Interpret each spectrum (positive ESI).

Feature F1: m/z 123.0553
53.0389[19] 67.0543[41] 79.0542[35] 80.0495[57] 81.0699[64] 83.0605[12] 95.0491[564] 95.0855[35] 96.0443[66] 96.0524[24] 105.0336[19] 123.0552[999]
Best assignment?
Ion formula C6H7N2O+; adduct and structure open. Elutes at 93 s.

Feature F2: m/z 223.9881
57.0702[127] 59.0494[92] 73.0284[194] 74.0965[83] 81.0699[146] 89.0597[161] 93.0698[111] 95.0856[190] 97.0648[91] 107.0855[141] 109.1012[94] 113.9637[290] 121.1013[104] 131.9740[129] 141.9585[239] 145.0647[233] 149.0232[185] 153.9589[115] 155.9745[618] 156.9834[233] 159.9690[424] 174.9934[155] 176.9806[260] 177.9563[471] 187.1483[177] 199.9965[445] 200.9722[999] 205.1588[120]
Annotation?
Reads as inorganic or metal-containing ion. Elutes at 85 s.

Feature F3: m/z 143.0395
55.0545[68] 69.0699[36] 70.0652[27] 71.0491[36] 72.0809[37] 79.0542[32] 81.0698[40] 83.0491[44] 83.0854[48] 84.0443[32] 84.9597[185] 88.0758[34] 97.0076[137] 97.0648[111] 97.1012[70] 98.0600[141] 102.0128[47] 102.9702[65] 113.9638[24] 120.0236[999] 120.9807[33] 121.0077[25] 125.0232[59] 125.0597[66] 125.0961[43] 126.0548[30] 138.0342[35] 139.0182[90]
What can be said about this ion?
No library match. No formula scored well. Small ions: 98.0600 C5H8NO+, 97.0648 C6H9O+. Elutes at 93 s.

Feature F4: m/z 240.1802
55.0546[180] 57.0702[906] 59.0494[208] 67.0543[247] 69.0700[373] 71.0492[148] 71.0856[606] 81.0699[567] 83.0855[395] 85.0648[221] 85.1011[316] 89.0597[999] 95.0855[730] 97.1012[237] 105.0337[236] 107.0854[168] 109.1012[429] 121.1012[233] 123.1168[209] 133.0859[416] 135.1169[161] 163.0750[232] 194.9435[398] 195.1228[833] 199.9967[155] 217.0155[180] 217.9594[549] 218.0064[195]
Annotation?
Ion C10H26NO5+, likely [M+NH4]+ of C10H22O5; structure open. This scan alone may not settle the call. Elutes at 88 s.
Assigned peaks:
195.1228 C8H19O5+
123.1168 C9H15+
121.1012 C9H13+
109.1012 C8H13+
107.0854 C8H11+
97.1012 C7H13+
95.0855 C7H11+
89.0597 C4H9O2+
85.1011 C6H13+
85.0648 C5H9O+
83.0855 C6H11+
81.0699 C6H9+
71.0856 C5H11+
71.0492 C4H7O+
69.0700 C5H9+
67.0543 C5H7+
59.0494 C3H7O+
57.0702 C4H9+
55.0546 C4H7+

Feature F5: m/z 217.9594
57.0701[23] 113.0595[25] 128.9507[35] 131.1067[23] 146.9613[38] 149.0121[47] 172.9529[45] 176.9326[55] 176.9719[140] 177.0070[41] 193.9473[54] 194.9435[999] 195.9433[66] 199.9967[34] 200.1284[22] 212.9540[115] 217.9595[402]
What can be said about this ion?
Reads as inorganic or metal-containing ion. Elutes at 85 s.

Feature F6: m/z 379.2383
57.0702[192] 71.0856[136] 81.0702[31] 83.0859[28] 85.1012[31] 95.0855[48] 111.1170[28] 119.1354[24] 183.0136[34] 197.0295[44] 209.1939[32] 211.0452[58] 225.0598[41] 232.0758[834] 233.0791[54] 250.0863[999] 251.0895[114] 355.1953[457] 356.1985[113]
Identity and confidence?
Tentatively Octocrylene, CCCCC(CC)COC(=O)C(C#N)=C(c1ccccc1)c1ccccc1 (C24H27NO2, [M+NH4]+). Some main peaks are unassigned, so the spectrum may be mixed. Elutes at 84 s.

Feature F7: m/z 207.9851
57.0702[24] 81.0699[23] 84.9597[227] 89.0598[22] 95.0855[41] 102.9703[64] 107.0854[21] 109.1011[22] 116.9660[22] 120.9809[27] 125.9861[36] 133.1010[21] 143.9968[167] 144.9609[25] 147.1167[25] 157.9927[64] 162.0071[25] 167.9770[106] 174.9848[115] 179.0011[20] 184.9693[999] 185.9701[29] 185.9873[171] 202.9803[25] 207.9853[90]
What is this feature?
Reads as calcium adduct ion (CaC6H6N3OS+). Elutes at 86 s.

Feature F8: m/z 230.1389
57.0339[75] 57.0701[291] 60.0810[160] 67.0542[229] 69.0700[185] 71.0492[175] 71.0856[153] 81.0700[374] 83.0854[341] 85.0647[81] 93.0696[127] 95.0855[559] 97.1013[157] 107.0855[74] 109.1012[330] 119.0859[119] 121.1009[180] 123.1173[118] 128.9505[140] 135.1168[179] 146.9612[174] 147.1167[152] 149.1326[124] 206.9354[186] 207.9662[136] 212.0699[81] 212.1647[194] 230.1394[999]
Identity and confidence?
Ion formula probably C11H20NO4+. Elutes at 99 s.
Assigned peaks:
230.1394 precursor
135.1168 C10H15+
123.1173 C9H15+
121.1009 C9H13+
119.0859 C9H11+
109.1012 C8H13+
107.0855 C8H11+
97.1013 C7H13+
95.0855 C7H11+
93.0696 C7H9+
85.0647 C5H9O+
83.0854 C6H11+
81.0700 C6H9+
71.0856 C5H11+
71.0492 C4H7O+
69.0700 C5H9+
67.0542 C5H7+
57.0701 C4H9+
57.0339 C3H5O+

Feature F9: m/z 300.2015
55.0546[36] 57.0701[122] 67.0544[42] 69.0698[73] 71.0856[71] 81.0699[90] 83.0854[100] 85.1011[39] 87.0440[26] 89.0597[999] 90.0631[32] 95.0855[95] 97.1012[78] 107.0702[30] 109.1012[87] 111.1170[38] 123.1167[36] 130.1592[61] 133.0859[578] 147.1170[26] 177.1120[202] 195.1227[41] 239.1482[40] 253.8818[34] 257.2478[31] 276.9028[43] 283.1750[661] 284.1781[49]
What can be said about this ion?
[M+NH4]+ of C12H26O7, probably Hexaethylene glycol, OCCOCCOCCOCCOCCOCCO. Likely class: Organooxygen compounds. Elutes at 97 s.
Assigned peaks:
283.1750 C12H27O7+
195.1227 C8H19O5+
133.0859 C6H13O3+
109.1012 C8H13+
97.1012 C7H13+
95.0855 C7H11+
89.0597 C4H9O2+
83.0854 C6H11+
81.0699 C6H9+
71.0856 C5H11+
69.0698 C5H9+
67.0544 C5H7+
57.0701 C4H9+
Candidates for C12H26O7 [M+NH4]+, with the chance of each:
Hexaethylene glycol, OCCOCCOCCOCCOCCOCCO 87%
none of these 13%

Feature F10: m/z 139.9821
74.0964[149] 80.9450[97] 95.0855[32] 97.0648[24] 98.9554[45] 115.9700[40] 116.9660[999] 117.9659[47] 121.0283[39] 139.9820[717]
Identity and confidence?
Reads as inorganic or metal-containing ion. This scan alone may not settle the call. Elutes at 90 s.

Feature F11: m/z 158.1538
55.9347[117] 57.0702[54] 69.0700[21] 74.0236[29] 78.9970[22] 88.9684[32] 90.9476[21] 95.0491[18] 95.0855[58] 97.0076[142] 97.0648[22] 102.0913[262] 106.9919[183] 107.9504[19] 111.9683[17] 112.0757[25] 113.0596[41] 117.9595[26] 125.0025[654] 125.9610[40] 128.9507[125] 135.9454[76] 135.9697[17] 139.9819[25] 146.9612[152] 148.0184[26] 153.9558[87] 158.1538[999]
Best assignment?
Ion formula probably C9H20NO+. Elutes at 91 s.

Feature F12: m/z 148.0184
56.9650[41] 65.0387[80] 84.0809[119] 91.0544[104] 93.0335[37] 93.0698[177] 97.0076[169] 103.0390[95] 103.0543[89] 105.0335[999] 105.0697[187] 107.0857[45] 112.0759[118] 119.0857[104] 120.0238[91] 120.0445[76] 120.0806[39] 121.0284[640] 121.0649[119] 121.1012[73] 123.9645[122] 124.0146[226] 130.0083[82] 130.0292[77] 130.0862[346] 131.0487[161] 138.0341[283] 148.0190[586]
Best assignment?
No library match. No formula scored well. Small ions: 103.0390 C4H7O3+. Elutes at 94 s.

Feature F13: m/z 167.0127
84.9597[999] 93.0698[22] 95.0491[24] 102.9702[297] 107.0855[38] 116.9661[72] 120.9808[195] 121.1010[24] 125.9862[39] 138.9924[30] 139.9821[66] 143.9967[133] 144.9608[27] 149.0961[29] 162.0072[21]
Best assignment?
Reads as inorganic or metal-containing ion. Elutes at 99 s.

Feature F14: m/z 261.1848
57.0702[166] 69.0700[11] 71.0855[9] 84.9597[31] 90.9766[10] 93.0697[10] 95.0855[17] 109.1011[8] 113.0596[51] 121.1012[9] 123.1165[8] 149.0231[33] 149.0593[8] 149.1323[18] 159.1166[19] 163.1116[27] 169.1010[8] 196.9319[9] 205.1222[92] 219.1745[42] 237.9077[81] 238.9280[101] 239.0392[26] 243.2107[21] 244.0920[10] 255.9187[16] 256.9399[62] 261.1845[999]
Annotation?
Ion C17H25O2+, likely [M+H]+ of C17H24O2; structure open. This scan alone may not settle the call. Elutes at 88 s.
Assigned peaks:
261.1845 precursor
219.1745 C15H23O+
205.1222 C13H17O2+
163.1116 C11H15O+
159.1166 C12H15+
149.1323 C11H17+
149.0593 C9H9O2+
123.1165 C9H15+
121.1012 C9H13+
113.0596 C6H9O2+
109.1011 C8H13+
95.0855 C7H11+
93.0697 C7H9+
71.0855 C5H11+
69.0700 C5H9+
57.0702 C4H9+

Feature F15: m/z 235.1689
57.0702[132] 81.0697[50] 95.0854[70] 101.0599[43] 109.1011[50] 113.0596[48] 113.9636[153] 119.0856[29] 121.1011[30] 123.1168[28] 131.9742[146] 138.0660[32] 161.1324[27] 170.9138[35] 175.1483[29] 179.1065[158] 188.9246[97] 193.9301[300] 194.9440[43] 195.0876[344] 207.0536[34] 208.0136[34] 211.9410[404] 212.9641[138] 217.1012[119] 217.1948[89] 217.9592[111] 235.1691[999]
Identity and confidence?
Ion C15H23O2+, likely [M+H]+ of C15H22O2; structure open. Some main peaks are unassigned, so the spectrum may be mixed. Elutes at 87 s.

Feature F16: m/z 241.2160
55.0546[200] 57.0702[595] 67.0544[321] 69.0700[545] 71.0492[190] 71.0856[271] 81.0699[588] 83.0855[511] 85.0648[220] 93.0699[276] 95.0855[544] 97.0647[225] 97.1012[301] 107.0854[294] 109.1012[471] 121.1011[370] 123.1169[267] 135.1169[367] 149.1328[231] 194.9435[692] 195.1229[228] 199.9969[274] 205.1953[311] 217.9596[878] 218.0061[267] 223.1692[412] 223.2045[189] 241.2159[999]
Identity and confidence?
Ion formula C15H29O2+; adduct and structure open. Elutes at 92 s.
Assigned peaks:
241.2159 precursor
205.1953 C15H25+
123.1169 C9H15+
121.1011 C9H13+
109.1012 C8H13+
107.0854 C8H11+
97.1012 C7H13+
97.0647 C6H9O+
95.0855 C7H11+
93.0699 C7H9+
85.0648 C5H9O+
83.0855 C6H11+
81.0699 C6H9+
71.0856 C5H11+
71.0492 C4H7O+
69.0700 C5H9+
67.0544 C5H7+
57.0702 C4H9+
55.0546 C4H7+

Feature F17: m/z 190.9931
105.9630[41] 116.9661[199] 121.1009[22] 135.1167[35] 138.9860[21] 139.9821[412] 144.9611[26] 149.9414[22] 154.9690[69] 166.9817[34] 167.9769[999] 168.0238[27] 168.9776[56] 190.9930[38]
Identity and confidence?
Reads as inorganic or metal-containing ion. Elutes at 89 s.

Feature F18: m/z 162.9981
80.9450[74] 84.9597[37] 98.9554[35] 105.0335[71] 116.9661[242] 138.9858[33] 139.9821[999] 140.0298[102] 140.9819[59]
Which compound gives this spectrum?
Reads as inorganic or metal-containing ion. Elutes at 102 s.

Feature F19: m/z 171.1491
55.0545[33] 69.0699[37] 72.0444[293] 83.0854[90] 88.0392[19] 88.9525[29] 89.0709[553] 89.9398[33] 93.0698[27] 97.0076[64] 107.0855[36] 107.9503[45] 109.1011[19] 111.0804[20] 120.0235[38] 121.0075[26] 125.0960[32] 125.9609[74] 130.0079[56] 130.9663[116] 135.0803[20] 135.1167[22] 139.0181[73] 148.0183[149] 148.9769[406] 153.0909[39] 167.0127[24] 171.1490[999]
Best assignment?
[M+H]+ of C9H18N2O; a weak lead is 3-Cyclohexyl-1,1-dimethylurea, CN(C)C(=O)NC1CCCCC1 or something close to it. Elutes at 89 s.

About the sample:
Instrument: Q Exactive
Run type: standard
Method: C18 positive ESI Q Exactive Plus
Study: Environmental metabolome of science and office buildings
